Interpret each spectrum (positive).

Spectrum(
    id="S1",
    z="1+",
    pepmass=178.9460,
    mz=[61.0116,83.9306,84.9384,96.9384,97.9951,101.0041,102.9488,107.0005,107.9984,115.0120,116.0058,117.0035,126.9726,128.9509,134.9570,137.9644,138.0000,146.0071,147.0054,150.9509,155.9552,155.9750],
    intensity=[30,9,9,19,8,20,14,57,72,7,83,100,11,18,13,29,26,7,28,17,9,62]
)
Likely inorganic or metal-containing ion. This scan alone may not settle the call. Confidence 0.76. Retention time: 857 s.

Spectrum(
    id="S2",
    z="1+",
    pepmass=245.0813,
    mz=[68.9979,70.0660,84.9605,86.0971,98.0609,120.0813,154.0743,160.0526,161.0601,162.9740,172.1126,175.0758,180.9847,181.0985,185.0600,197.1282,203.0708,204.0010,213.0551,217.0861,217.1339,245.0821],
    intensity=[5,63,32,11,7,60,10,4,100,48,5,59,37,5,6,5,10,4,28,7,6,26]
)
Losses from the precursor: CH4O to 213.0551, C2H2O to 203.0708. Fragments with one fitting formula: 98.0609 C5H8NO+, 86.0971 C5H12N+. No formula scored well. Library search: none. Retention time: 622 s.

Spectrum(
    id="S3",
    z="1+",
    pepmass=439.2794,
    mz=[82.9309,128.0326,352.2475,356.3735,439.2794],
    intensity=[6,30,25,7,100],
    label=["","C3H7NNaO3+","C18H35NNaO4+ loss of C3H5NO2","","C21H40N2NaO6+ precursor"]
)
Best ion formula, uncertain: C21H40N2NaO6+. Confidence 0.76. Retention time: 655 s.

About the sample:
Source: Bacteroides vulgatus
MS platform: Q Exactive
Sample metadata: extract: methanol-water 1:1; method: C18 reverse phase, positive ESI, Q Exactive; strain: ATCC 8482; time: 18 h; treatment: chemical mixture added
Dataset: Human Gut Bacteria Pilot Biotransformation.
